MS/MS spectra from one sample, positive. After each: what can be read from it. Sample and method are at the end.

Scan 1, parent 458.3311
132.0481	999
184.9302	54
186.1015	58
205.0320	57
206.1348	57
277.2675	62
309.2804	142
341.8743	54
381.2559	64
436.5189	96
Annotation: Candidate ion formulas, none certain: C25H48NO4S+ 0.24. RT = 12.6 min

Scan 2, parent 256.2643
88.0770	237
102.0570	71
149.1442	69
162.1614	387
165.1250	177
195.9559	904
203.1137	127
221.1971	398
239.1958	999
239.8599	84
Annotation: Best ion formula, uncertain: C16H34NO+. A better scan would help confirm this. Some main peaks are unassigned, so the spectrum may be mixed. RT = 12.5 min

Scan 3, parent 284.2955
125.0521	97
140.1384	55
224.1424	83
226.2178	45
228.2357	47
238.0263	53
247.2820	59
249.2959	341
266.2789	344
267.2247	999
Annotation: Best ion formula, uncertain: C18H38NO+. Some main peaks are unassigned, so the spectrum may be mixed. RT = 12.6 min

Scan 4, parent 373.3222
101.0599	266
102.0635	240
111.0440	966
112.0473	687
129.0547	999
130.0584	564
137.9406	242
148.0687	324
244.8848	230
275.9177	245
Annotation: Fragments with one fitting formula: 129.0547 C6H9O3+, 111.0440 C6H7O2+, 101.0599 C5H9O2+. RT = 12.3 min

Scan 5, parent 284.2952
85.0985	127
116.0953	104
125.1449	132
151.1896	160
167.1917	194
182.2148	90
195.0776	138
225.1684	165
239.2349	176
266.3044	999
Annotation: Best ion formula, uncertain: C18H38NO+. Some main peaks are unassigned, so the spectrum may be mixed. RT = 12.3 min

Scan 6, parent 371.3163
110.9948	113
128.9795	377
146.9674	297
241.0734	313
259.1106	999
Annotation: Composition C22H43O4+; not identified further. A better scan would help confirm this. Some main peaks are unassigned, so the spectrum may be mixed. RT = 12.4 min

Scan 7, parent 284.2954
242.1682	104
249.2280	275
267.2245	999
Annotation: Best ion formula, uncertain: C18H38NO+. Some main peaks are unassigned, so the spectrum may be mixed. RT = 12.1 min

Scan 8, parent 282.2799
95.0857	65	C7H11+
97.1014	100	C7H13+
111.1171	75	C8H15+
114.0916	89	C6H12NO+
128.1072	63	C7H14NO+
135.1172	77	C10H15+
149.1329	59	C11H17+
247.2428	233	C18H31+ (H2O + NH3 lost)
265.2534	227	C18H33O+ (NH3 lost)
282.2800	999	precursor
Annotation: Tentatively the lipid FA 18:1 amide (C18H35NO, [M+H]+). RT = 12.4 min

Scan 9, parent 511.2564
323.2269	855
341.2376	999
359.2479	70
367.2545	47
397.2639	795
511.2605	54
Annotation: Candidate ion formulas, none certain: C21H46NaO8P2+ 0.26. RT = 12.1 min

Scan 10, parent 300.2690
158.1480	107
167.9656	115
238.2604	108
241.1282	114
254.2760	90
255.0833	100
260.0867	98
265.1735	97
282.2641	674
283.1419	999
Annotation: Best ion formula, uncertain: C21H34N+. A better scan would help confirm this. Some main peaks are unassigned, so the spectrum may be mixed. RT = 12.5 min

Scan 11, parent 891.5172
120.9665	716
195.0043	210	C3H9NaO6P+
385.2752	805	C25H37O3+
387.2907	851	C25H39O3+
407.2571	958
409.2732	539
487.2137	162	C30H31O6+
489.2252	129
505.2337	999	C25H39NaO7P+
507.2491	561	C25H41NaO7P+
Annotation: Likely formula C50H77O10P ([M+Na]+, ion C50H77NaO10P+). Class: Glycerophospholipids. RT = 12.5 min

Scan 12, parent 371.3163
101.0599	233	C5H9O2+
111.0443	674	C6H7O2+
129.0550	999	C6H9O3+
147.0658	215	C6H11O4+
158.9650	121
371.3187	51	precursor
Annotation: [M+H]+ of C22H42O4, probably Di(2-ethylhexyl) adipate, CCCCC(CC)COC(=O)CCCCC(=O)OCC(CC)CCCC. Class: Fatty Acyls. RT = 12.4 min.
Possible structures for C22H42O4 [M+H]+ (probability): Di(2-ethylhexyl) adipate, CCCCC(CC)COC(=O)CCCCC(=O)OCC(CC)CCCC 0.75; Dioctyl adipate, CCCCCCCCOC(=O)CCCCC(=O)OCCCCCCCC 0.07; not listed 0.18

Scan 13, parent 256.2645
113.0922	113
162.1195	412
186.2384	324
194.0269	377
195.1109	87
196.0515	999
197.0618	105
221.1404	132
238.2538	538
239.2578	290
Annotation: Best ion formula, uncertain: C16H34NO+. A better scan would help confirm this. Some main peaks are unassigned, so the spectrum may be mixed. RT = 12.7 min

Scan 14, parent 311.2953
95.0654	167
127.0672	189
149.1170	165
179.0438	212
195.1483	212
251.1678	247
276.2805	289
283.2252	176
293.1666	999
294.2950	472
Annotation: Best ion formula, uncertain: C20H39O2+. Some main peaks are unassigned, so the spectrum may be mixed. RT = 12.6 min

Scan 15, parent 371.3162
101.0599	280	C5H9O2+
111.0443	641	C6H7O2+
129.0550	999	C6H9O3+
147.0657	250	C6H11O4+
Annotation: [M+H]+ of C22H42O4, probably Di(2-ethylhexyl) adipate, CCCCC(CC)COC(=O)CCCCC(=O)OCC(CC)CCCC. Class: Fatty Acyls. RT = 12.2 min.
Possible structures for C22H42O4 [M+H]+ (probability): Di(2-ethylhexyl) adipate, CCCCC(CC)COC(=O)CCCCC(=O)OCC(CC)CCCC 0.76; Dioctyl adipate, CCCCCCCCOC(=O)CCCCC(=O)OCCCCCCCC 0.07; not listed 0.17

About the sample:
Species: Homo sapiens
Mass spectrometer: LTQ Orbitrap Velos
Preparation in this study: Bligh-Dyer chloroform/methanol/water extraction with internal standards; reverse-phase CSH C18 LC-MS/MS on Velos Orbitrap, positive mode, 34 min gradient.
This injection: treatment: SARS-CoV-2 infection (USA-WA1/2020); material: cells; strain: HEK293T-ACE2
Study: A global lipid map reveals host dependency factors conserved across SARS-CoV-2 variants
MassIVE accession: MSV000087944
